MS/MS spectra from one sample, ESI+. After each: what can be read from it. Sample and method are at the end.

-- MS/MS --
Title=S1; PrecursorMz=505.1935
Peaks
• [84.0437, 9] = C4H6NO+
• [86.0971, 8] = C5H12N+
• [116.0699, 100] = C5H10NO2+
• [129.1008, 9]
• [136.0749, 69] = C8H10NO+
• [137.0783, 8]
• [155.0792, 8]
• [159.1107, 11]
• [171.0774, 18]
• [173.1296, 8]
• [196.0605, 25] = C9H10NO4+
• [201.1232, 14] = C9H17N2O3+
• [213.0874, 14] = C9H13N2O4+
• [215.1429, 9] = C15H19O+
• [231.0972, 34] = C9H15N2O5+
• [247.1082, 91] = C13H15N2O3+
• [248.1119, 16]
• [275.1035, 17] = C14H15N2O4+
-> Ion formula probably C23H29N4O9+. It comes off at 155 s.

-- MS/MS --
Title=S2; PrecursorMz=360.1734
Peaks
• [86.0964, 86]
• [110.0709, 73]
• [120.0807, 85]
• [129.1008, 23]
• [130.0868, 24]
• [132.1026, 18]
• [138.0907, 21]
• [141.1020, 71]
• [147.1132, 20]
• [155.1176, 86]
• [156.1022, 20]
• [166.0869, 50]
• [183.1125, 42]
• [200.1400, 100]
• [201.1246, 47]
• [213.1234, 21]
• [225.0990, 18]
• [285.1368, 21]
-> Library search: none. No formula scored well. Low-mass fragments fit 156.1022 C8H14NO2+, 155.1176 C8H15N2O+, 141.1020 C7H13N2O+, 130.0868 C6H12NO2+, 110.0709 C5H8N3+, 86.0964 C5H12N+. It comes off at 182 s.

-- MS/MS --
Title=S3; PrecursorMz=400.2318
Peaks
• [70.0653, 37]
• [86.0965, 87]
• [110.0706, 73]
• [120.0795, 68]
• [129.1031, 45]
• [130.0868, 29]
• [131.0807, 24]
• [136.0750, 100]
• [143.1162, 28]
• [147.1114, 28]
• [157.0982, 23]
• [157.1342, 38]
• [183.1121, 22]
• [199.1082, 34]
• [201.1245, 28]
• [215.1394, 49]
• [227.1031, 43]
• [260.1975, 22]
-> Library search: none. No formula scored well. Low-mass fragments fit 131.0807 C5H11N2O2+, 130.0868 C6H12NO2+, 110.0706 C5H8N3+, 86.0965 C5H12N+, 70.0653 C4H8N+. It comes off at 184 s.

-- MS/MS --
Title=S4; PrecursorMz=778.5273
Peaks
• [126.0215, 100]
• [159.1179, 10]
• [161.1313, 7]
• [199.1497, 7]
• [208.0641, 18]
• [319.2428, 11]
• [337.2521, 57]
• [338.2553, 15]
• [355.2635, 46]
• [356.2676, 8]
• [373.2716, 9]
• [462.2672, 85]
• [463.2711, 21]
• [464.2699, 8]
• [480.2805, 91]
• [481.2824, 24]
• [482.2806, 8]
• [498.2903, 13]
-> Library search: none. No formula scored well. It comes off at 538 s.

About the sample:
Species: Mus musculus
Mass spectrometer: impact
Method: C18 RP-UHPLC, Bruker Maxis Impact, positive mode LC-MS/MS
Keywords: GNPS, Metabolomics, mus musculus
